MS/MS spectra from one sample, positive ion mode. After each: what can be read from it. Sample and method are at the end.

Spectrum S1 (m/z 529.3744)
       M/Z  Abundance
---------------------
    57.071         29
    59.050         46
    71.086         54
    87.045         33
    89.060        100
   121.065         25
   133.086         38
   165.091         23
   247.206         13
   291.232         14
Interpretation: Tentatively CCCCCCCCCc1ccc(OCCOCCOCCOCCOCCOCCOCCO)cc1 or a related isomer (C29H52O8, [M+H]+). Class: Phenol ethers. Eluted at 19.8 min.
Structure candidates for C29H52O8 [M+H]+, most likely first: CCCCCCCCCc1ccc(OCCOCCOCCOCCOCCOCCOCCO)cc1 43%; CCCCCCC(C)(C)c1ccc(OCCOCCOCCOCCOCCOCCOCCO)cc1 5%; CCCCCCCCCc1ccccc1OCCOCCOCCOCCOCCOCCOCCO 3%; something else 49%
Peaks: 291.232: C19H31O2+; 247.206: C17H27O+; 165.091: C10H13O2+; 121.065: C8H9O+; 87.045: C4H7O2+; 71.086: C5H11+; 59.050: C3H7O+; 57.071: C4H9+

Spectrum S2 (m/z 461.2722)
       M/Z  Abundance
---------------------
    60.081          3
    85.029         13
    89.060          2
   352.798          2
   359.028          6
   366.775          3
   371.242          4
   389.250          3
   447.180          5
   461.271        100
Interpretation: Small ions: 89.060 C4H9O2+, 85.029 C4H5O2+, 60.081 C3H10N+. Eluted at 20.1 min.

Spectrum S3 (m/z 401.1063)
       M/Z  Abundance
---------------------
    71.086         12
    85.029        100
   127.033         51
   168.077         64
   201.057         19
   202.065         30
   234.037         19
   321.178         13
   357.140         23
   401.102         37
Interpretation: Likely formula C14H20N6O4S2 ([M+H]+, ion C14H21N6O4S2+). Eluted at 20.2 min.
Structure candidates for C14H20N6O4S2 [M+H]+, most likely first: ovothiol A disulfide, Cn1cnc(SSc2ncn(C)c2CC(N)C(=O)O)c1CC(N)C(=O)O 26%; Cn1cnc(CC(N)C(=O)O)c1SSc1c(CC(N)C(=O)O)ncn1C 15%; something else 59%
Peaks: 234.037: C7H12N3O2S2+; 202.065: C7H12N3O2S+; 168.077: C7H10N3O2+; 127.033: C5H7N2S+; 85.029: C4H5O2+; 71.086: C5H11+

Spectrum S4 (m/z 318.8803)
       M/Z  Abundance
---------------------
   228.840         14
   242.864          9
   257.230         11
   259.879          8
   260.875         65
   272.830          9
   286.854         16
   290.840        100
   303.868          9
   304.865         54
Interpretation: Reads as inorganic or metal-containing ion. Eluted at 20.3 min.

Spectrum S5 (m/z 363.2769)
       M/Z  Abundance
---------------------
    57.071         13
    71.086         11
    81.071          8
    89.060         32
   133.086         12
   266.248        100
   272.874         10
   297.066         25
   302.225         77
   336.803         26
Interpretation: Small ions: 133.086 C6H13O3+, 89.060 C4H9O2+, 81.071 C6H9+, 71.086 C5H11+, 57.071 C4H9+. Eluted at 20.5 min.

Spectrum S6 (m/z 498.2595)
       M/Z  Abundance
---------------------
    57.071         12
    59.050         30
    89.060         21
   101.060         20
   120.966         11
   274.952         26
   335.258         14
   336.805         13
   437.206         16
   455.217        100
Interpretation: Likely the lipid LPE 18:3 (C23H42NO7P, [M+Na]+). Eluted at 20.9 min.
Peaks: 455.217: C21H37NaO7P+ loss of C2H5N; 335.258: C21H35O3+; 101.060: C5H9O2+; 89.060: C4H9O2+; 59.050: C3H7O+; 57.071: C4H9+

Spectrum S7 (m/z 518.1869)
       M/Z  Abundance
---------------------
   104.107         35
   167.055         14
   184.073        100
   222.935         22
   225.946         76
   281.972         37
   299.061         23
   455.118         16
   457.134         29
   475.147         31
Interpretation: Small ions: 104.107 C5H14NO+. Eluted at 21.0 min.

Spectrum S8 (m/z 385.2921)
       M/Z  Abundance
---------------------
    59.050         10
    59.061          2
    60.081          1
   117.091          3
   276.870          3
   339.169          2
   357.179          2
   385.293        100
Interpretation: Tentatively 3,6,9,12-Tetraoxatetracosan-1-ol, CCCCCCCCCCCCOCCOCCOCCOCCO or a related isomer (C20H42O5, [M+Na]+). This ion alone may not settle the call. Eluted at 21.1 min.
Peaks: 385.293: C20H42NaO5+ (precursor); 117.091: C6H13O2+; 59.050: C3H7O+

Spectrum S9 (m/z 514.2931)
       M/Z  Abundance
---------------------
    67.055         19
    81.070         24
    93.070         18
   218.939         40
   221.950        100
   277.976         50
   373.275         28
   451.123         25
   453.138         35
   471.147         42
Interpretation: Ion formula probably C26H45NO7P+. Eluted at 21.4 min.

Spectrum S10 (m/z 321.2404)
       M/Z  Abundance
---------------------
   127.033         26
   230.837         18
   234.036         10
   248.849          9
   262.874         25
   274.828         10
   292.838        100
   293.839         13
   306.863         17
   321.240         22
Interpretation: Ion formula probably C18H34NaO3+. The call may need more than this one scan. Some main peaks are unassigned, so the spectrum may be mixed. Eluted at 21.6 min.

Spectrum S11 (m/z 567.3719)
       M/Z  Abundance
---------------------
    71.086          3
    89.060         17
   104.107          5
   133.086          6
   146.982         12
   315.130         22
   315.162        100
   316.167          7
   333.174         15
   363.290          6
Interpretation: Small ions: 133.086 C6H13O3+, 104.107 C5H14NO+, 89.060 C4H9O2+. Eluted at 22.8 min.

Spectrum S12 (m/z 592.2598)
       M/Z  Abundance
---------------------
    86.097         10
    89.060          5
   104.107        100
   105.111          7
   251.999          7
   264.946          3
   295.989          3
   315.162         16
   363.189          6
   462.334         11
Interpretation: Small ions: 104.107 C5H14NO+, 89.060 C4H9O2+, 86.097 C5H12N+. Eluted at 23.2 min.

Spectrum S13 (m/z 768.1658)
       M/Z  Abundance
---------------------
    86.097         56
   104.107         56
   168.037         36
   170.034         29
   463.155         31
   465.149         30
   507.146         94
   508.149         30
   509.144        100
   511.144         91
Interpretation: Small ions: 104.107 C5H14NO+, 86.097 C5H12N+. Eluted at 23.3 min.

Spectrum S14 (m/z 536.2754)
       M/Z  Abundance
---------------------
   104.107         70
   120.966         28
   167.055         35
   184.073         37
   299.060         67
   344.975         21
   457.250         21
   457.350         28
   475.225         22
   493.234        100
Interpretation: Small ions: 104.107 C5H14NO+. Eluted at 23.7 min.

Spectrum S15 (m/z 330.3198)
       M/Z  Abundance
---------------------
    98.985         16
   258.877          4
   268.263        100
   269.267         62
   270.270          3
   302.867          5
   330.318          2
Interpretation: Ion formula probably C19H41N2O2+. The selected precursor is its M+1 isotope peak. Eluted at 23.7 min.

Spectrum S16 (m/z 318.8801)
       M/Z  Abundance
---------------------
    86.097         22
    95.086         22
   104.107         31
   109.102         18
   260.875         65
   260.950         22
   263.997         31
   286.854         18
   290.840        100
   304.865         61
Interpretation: Reads as inorganic or metal-containing ion. Eluted at 23.9 min.

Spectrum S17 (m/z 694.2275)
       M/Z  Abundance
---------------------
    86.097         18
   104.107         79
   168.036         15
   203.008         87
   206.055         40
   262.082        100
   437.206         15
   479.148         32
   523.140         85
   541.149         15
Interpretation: Small ions: 104.107 C5H14NO+, 86.097 C5H12N+. Eluted at 24.0 min.

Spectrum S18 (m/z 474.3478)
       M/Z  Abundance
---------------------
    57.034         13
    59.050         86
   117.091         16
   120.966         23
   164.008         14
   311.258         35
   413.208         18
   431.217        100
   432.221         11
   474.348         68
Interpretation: Small ions: 117.091 C6H13O2+, 57.034 C3H5O+. Eluted at 24.2 min.

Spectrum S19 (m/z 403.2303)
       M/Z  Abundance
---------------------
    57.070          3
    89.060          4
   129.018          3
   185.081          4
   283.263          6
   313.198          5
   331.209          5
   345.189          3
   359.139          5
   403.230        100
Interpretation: Small ions: 89.060 C4H9O2+, 57.070 C4H9+. Eluted at 24.9 min.

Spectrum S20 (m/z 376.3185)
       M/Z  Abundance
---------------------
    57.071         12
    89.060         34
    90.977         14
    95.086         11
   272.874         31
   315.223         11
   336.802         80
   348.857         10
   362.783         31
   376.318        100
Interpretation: Composition C22H43NNaO2+; not identified further. This ion alone may not settle the call. Eluted at 25.2 min.

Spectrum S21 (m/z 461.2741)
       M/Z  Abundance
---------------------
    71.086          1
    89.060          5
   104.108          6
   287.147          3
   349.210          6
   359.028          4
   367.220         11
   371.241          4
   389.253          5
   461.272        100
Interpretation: Small ions: 89.060 C4H9O2+. Eluted at 25.5 min.

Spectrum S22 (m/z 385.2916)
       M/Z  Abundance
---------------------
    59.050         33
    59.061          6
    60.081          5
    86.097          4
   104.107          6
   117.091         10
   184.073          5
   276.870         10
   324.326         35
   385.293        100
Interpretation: Small ions: 117.091 C6H13O2+, 104.107 C5H14NO+, 86.097 C5H12N+, 60.081 C3H10N+. Eluted at 25.6 min.

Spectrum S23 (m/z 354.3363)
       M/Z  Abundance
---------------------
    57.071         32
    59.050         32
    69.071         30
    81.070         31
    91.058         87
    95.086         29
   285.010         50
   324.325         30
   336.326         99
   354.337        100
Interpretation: Composition C22H44NO2+; not identified further. Eluted at 25.7 min.
Peaks: 354.337: C22H44NO2+ (precursor); 95.086: C7H11+; 81.070: C6H9+; 69.071: C5H9+; 59.050: C3H7O+; 57.071: C4H9+

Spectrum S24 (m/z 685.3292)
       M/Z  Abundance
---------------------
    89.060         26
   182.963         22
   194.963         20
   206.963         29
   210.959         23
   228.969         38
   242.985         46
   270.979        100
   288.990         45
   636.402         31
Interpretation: Small ions: 89.060 C4H9O2+. Eluted at 26.2 min.

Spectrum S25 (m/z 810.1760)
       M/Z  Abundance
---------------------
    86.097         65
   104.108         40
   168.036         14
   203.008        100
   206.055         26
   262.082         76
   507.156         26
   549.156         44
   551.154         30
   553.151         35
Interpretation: Small ions: 104.108 C5H14NO+, 86.097 C5H12N+. Eluted at 26.6 min.

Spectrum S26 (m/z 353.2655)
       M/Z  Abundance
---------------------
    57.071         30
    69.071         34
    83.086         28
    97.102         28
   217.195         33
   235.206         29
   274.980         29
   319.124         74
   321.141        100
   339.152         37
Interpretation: Small ions: 97.102 C7H13+, 83.086 C6H11+, 69.071 C5H9+. Eluted at 26.9 min.

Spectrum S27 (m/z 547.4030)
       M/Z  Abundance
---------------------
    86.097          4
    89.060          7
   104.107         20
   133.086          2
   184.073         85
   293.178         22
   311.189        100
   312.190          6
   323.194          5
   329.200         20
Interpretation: Small ions: 104.107 C5H14NO+, 89.060 C4H9O2+. Eluted at 27.0 min.

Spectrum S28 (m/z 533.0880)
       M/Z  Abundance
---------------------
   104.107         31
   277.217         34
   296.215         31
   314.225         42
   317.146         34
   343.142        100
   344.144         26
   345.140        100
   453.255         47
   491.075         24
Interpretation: Small ions: 104.107 C5H14NO+. Eluted at 27.0 min.

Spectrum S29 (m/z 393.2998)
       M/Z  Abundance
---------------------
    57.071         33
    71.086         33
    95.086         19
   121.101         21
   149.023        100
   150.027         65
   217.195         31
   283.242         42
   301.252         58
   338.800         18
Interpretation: Likely formula C24H40O4 ([M+H]+, ion C24H41O4+). Eluted at 28.1 min.
Peaks: 217.195: C16H25+; 149.023: C8H5O3+; 121.101: C9H13+; 95.086: C7H11+; 71.086: C5H11+; 57.071: C4H9+

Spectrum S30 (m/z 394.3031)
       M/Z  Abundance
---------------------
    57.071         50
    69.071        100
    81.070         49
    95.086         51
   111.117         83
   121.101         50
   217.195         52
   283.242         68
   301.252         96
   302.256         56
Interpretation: Likely formula C24H40O4 ([M+H]+, ion C24H41O4+). The selected precursor is its M+1 isotope peak. Eluted at 28.1 min.

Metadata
Sample origin: Bathymodiolus childressi
Acquired on: Q Exactive
Preparation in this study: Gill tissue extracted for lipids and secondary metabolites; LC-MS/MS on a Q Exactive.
Material: gill tissue
Study: Bathymodiolus comp
Tags: metabolomics
